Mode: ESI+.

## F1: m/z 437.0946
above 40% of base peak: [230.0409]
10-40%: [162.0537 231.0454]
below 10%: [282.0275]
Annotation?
Best ion formula, uncertain: C20H18N2NaO8+. RT 2.8 min.
Peak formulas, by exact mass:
  162.0537 C9H8NO2+
  230.0409 C10H9NNaO4+

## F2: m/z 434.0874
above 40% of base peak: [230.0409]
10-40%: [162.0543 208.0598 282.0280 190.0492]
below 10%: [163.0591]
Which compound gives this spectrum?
Candidate ion formulas, none certain: C15H20N3O10S+ 0.10. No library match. RT 2.8 min.

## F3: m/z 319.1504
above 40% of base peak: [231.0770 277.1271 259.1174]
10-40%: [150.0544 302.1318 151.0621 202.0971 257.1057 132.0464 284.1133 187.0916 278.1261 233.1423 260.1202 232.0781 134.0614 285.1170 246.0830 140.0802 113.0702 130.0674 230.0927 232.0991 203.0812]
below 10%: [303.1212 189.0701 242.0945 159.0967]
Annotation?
Likely formula C14H18N6O3 ([M+H]+, ion C14H19N6O3+). RT 3.0 min.
Peak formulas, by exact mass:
  113.0702 C5H9N2O+
  150.0544 C8H8NO2+
  151.0621 C6H7N4O+
  202.0971 C11H12N3O+
  203.0812 C11H11N2O2+
  230.0927 C12H12N3O2+ loss of C2H7N3O
  231.0770 C12H11N2O3+ loss of C2H8N4
  259.1174 C13H15N4O2+ loss of CH4N2O
  278.1261 C12H16N5O3+ loss of C2H3N
  284.1133 C14H14N5O2+ loss of H2O + NH3
  303.1212 C13H15N6O3+ loss of CH4

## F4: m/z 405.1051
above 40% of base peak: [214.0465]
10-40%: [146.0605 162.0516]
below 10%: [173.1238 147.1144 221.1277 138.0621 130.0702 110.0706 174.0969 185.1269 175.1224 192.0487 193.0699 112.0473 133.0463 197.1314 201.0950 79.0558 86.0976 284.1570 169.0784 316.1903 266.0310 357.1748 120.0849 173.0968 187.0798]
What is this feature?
[2M+Na]+ of C10H9NO3, probably (2-oxo-2,3-dihydro-1H-indol-3-yl)acetic acid, O=C(O)CC1C(O)=Nc2ccccc21. This ion alone may not settle the call. RT 3.1 min.
Peak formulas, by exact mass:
  146.0605 C9H8NO+
  162.0516 C7H9NNaO2+
  173.0968 C12H13O+
  214.0465 C10H9NNaO3+

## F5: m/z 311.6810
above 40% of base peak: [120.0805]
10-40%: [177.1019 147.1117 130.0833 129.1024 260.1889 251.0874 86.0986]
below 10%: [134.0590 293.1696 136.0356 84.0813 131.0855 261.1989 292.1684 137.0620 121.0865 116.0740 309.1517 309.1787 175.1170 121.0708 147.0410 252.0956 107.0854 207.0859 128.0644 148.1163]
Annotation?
Small ions: 107.0854 C8H11+, 84.0813 C5H10N+. No confident formula. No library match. RT 3.2 min.

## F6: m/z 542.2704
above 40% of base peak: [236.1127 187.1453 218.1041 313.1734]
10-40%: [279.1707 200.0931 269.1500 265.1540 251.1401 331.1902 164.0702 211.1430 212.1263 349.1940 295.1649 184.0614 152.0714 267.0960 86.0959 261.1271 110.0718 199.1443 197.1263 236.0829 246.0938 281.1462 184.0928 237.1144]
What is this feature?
Likely formula C25H39N3O10 ([M+H]+, ion C25H40N3O10+). RT 3.4 min.
Chance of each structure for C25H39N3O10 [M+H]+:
  CC(C)CC(NC(=O)C(NCC(=O)C(O)C(O)C(O)CO)C(C)O)C(=O)NC(Cc1ccccc1)C(=O)O (in silico) 15%
  CCC(C)C(NC(=O)C(NCC(=O)C(O)C(O)C(O)CO)C(C)O)C(=O)NC(Cc1ccccc1)C(=O)O (in silico) 3%
  not listed 82%
Peak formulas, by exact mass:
  86.0959 C5H12N+
  110.0718 C5H8N3+
  164.0702 C9H10NO2+
  184.0928 C4H14N3O5+
  199.1443 C10H19N2O2+
  200.0931 C12H12N2O+•
  211.1430 C11H19N2O2+
  218.1041 C12H14N2O2+•
  236.1127 C9H18NO6+
  246.0938 C5H16N3O8+
  251.1401 C13H19N2O3+
  261.1271 C19H17O+
  265.1540 C14H21N2O3+
  267.0960 C12H15N2O5+
  269.1500 C13H21N2O4+
  279.1707 C15H23N2O3+
  295.1649 C15H23N2O4+
  331.1902 C20H27O4+

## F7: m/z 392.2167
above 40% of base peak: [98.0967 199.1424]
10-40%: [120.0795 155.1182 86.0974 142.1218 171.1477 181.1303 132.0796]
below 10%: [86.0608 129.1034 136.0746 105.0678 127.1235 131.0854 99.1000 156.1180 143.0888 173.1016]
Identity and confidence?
Small ions: 155.1182 C8H15N2O+, 131.0854 C10H11+, 127.1235 C7H15N2+, 98.0967 C6H12N+, 86.0608 C4H8NO+. No confident formula. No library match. RT 3.5 min.

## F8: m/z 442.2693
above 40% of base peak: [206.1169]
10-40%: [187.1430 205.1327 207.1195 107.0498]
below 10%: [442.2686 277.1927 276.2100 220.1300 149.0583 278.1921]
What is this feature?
Likely formula C25H35N3O4 ([M+H]+, ion C25H36N3O4+). RT 3.5 min.
Chance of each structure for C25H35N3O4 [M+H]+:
  O=C(CCc1ccc(O)cc1)NCCCCNCCCNC(=O)CCc1ccc(O)cc1 (in silico) 9%
  NCCCCN(CCCNC(=O)CCc1ccc(O)cc1)C(=O)CCc1ccc(O)cc1 (in silico) 8%
  not listed 83%
Peak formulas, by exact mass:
  107.0498 C7H7O+
  187.1430 C9H19N2O2+
  205.1327 C12H17N2O+
  206.1169 C12H16NO2+
  220.1300 C8H18N3O4+
  442.2686 precursor

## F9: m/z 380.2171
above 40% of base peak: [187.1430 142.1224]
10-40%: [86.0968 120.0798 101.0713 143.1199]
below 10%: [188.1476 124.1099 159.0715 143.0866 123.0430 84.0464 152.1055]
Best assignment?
Tentatively Thr-Ile-Phe, CCC(C)C(NC(=O)C(N)C(C)O)C(=O)NC(Cc1ccccc1)C(=O)O or a related isomer (C19H29N3O5, [M+H]+). A better scan would help confirm this. RT 3.6 min.
Chance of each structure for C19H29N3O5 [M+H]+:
  Thr-Ile-Phe, CCC(C)C(NC(=O)C(N)C(C)O)C(=O)NC(Cc1ccccc1)C(=O)O 7%
  Ile-Thr-Phe, CCC(C)C(N)C(=O)NC(C(=O)NC(Cc1ccccc1)C(=O)O)C(C)O 4%
  Leu-Thr-Phe, CC(C)CC(N)C(=O)NC(C(=O)NC(Cc1ccccc1)C(=O)O)C(C)O 4%
  Thr-Leu-Phe, CC(C)CC(NC(=O)C(N)C(C)O)C(=O)NC(Cc1ccccc1)C(=O)O 3%
  not listed 82%
Peak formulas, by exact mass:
  86.0968 C5H12N+
  101.0713 C4H9N2O+
  120.0798 C8H10N+
  123.0430 C7H7O2+
  142.1224 C8H16NO+
  187.1430 C9H19N2O2+

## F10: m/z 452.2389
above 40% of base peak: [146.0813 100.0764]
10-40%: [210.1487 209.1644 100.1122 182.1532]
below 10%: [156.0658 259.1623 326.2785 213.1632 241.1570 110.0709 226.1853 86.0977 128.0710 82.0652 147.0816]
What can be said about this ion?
Likely formula C22H33N3O7 ([M+H]+, ion C22H34N3O7+). A better scan would help confirm this. RT 3.6 min.
Peak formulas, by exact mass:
  82.0652 C5H8N+
  100.0764 C5H10NO+
  100.1122 C6H14N+
  110.0709 C5H8N3+
  128.0710 C6H10NO2+
  146.0813 C6H12NO3+
  156.0658 C7H10NO3+
  182.1532 C11H20NO+
  209.1644 C12H21N2O+
  210.1487 C12H20NO2+
  213.1632 C16H21+

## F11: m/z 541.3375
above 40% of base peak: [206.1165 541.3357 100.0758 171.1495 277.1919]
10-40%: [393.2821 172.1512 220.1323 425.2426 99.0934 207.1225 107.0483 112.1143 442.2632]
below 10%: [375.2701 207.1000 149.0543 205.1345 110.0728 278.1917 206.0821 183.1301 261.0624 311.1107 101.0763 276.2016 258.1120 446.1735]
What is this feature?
Likely formula C30H44N4O5 ([M+H]+, ion C30H45N4O5+). RT 3.6 min.
Chance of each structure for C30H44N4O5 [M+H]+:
  CC(=O)NCCCNCCCCN(CCCNC(=O)CCc1ccc(O)cc1)C(=O)CCc1ccc(O)cc1 (in silico) 20%
  not listed 80%
Peak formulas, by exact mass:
  100.0758 C5H10NO+
  107.0483 C7H7O+
  171.1495 C9H19N2O+
  205.1345 C12H17N2O+
  206.0821 C11H12NO3+
  206.1165 C12H16NO2+
  220.1323 C13H18NO2+
  258.1120 C15H16NO3+
  261.0624 C11H9N4O4+
  277.1919 C16H25N2O2+
  278.1917 C20H24N+
  425.2426 C25H33N2O4+
  442.2632 C29H34N2O2+•
  541.3357 precursor

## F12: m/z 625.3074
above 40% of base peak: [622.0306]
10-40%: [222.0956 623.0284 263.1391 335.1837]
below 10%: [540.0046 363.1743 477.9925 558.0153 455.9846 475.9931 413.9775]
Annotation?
Likely formula C29H44N4O11 ([M+H]+, ion C29H45N4O11+). Some main peaks are unassigned, so the spectrum may be mixed. RT 3.7 min.

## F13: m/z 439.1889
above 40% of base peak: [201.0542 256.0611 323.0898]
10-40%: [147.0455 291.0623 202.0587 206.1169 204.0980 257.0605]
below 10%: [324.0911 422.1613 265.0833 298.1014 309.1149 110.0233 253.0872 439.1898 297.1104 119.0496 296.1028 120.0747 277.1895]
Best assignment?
Likely formula C24H26N2O6 ([M+H]+, ion C24H27N2O6+). RT 3.7 min.
Peak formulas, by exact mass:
  110.0233 C5H4NO2+
  119.0496 C8H7O+
  201.0542 C12H9O3+
  206.1169 C12H16NO2+
  256.0611 C14H10NO4+
  291.0623 C13H11N2O6+
  297.1104 C18H17O4+
  323.0898 C19H15O5+
  422.1613 C24H24NO6+ loss of NH3
  439.1898 precursor

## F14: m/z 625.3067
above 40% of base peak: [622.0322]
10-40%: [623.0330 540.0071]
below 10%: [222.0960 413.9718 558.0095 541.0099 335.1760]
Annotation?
Likely formula C29H44N4O11 ([M+H]+, ion C29H45N4O11+). Some main peaks are unassigned, so the spectrum may be mixed. RT 3.7 min.

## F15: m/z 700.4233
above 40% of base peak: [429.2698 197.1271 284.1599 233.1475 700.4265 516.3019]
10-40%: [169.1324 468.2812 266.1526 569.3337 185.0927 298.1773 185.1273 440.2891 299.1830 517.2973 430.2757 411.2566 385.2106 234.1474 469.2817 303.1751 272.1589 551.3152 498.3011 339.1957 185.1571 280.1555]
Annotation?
Best ion formula, uncertain: C32H58N7O10+. RT 3.8 min.
Peak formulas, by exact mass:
  169.1324 C9H17N2O+
  185.0927 C8H13N2O3+
  185.1273 C9H17N2O2+
  266.1526 C18H20NO+
  303.1751 C22H23O+
  339.1957 C22H27O3+
  516.3019 C23H42N5O8+
  700.4265 precursor

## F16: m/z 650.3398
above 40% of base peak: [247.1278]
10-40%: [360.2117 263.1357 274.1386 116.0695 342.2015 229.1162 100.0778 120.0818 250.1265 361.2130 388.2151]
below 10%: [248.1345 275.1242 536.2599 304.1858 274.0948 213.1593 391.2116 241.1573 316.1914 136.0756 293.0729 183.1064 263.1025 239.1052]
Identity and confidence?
Likely formula C31H47N5O10 ([M+H]+, ion C31H48N5O10+). Likely class: Carboxylic acids and derivatives. RT 3.8 min.
Peak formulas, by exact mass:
  116.0695 C5H10NO2+
  136.0756 C8H10NO+
  213.1593 C11H21N2O2+
  229.1162 C8H15N5O3+•
  241.1573 C17H21O+
  247.1278 C10H19N2O5+
  248.1345 C8H18N5O4+
  263.1025 C13H15N2O4+
  263.1357 C9H19N4O5+
  274.1386 C11H20N3O5+
  275.1242 C11H19N2O6+
  293.0729 C8H13N4O8+
  304.1858 C13H26N3O5+
  316.1914 C19H26NO3+
  342.2015 C16H28N3O5+
  360.2117 C16H30N3O6+
  391.2116 C22H31O6+
  536.2599 C26H38N3O9+

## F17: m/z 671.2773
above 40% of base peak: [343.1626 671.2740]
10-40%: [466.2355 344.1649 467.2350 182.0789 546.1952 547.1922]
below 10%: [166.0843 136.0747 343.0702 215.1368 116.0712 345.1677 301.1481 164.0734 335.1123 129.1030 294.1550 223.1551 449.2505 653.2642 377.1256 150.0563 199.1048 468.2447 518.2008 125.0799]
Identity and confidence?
Small ions: 129.1030 C6H13N2O+, 116.0712 C5H10NO2+. Candidate ion formulas, none certain: C32H44N2NaO12+ 0.10. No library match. RT 3.9 min.

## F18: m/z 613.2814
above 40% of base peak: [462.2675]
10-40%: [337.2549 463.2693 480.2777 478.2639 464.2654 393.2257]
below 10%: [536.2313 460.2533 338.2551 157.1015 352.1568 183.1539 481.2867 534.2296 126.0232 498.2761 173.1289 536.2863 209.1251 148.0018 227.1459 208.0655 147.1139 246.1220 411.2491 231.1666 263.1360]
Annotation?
Likely formula C26H45NO10S2 ([M+NH4]+, ion C26H49N2O10S2+). RT 4.0 min.
Chance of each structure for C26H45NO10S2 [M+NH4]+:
  3-Sulfocholyltaurine, CC(CCC(=O)NCCS(=O)(=O)O)C1CCC2C3C(O)CC4CC(OS(=O)(=O)O)CCC4(C)C3CC(O)C12C 22%
  CC(CCC(=O)NCCS(=O)(=O)O)C1CCC2C3C(OS(=O)(=O)O)CC4CC(O)CCC4(C)C3CC(O)C12C 10%
  CC(CCC(=O)NCCS(=O)(=O)O)C1CCC2C3C(OS(=O)(=O)O)C(O)C4CC(O)CCC4(C)C3CCC12C 6%
  not listed 62%
Peak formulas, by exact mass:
  157.1015 C12H13+
  173.1289 C8H17N2O2+
  227.1459 C13H23OS+
  337.2549 C21H37OS+
  536.2313 C24H42NO8S2+ loss of C2H7NO2
  536.2863 C25H46NO9S+ loss of CH3NOS

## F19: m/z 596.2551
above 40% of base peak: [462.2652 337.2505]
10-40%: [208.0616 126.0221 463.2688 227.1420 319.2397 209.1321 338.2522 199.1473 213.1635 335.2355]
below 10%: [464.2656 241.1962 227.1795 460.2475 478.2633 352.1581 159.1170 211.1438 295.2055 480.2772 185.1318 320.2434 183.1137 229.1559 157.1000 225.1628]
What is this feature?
Tentatively 3-Sulfocholyltaurine, CC(CCC(=O)NCCS(=O)(=O)O)C1CCC2C3C(O)CC4CC(OS(=O)(=O)O)CCC4(C)C3CC(O)C12C or a related isomer (C26H45NO10S2, [M+H]+). Likely class: Steroids and steroid derivatives. RT 4.0 min.
Chance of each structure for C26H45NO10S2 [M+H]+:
  3-Sulfocholyltaurine, CC(CCC(=O)NCCS(=O)(=O)O)C1CCC2C3C(O)CC4CC(OS(=O)(=O)O)CCC4(C)C3CC(O)C12C 40%
  CC(CCC(=O)NCCS(=O)(=O)O)C1CCC2C3C(OS(=O)(=O)O)CC4CC(O)CCC4(C)C3CC(O)C12C 13%
  CC(CCC(=O)NCCS(=O)(=O)O)C1CCC2C3C(OS(=O)(=O)O)C(O)C4CC(O)CCC4(C)C3CCC12C 6%
  not listed 41%
Peak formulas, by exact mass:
  126.0221 C2H8NO3S+
  157.1000 C12H13+
  159.1170 C12H15+
  185.1318 C14H17+
  199.1473 C15H19+
  209.1321 C16H17+
  213.1635 C16H21+
  225.1628 C17H21+
  227.1420 C16H19O+
  227.1795 C17H23+
  241.1962 C18H25+
  295.2055 C21H27O+
  319.2397 C24H31+
  335.2355 C24H31O+
  337.2505 C24H33O+
  480.2772 C22H42NO10+

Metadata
Organism: Mus musculus
Acquired on: maXis
Preparation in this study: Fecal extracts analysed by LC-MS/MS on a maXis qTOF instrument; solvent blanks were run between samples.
Sample: time: before antibiotics; method: maXis qTOF, LC-MS/MS; material: feces; treatment: antibiotics (ampicillin, vancomycin, neomycin, metronidazole) and bile acid gavage
Title: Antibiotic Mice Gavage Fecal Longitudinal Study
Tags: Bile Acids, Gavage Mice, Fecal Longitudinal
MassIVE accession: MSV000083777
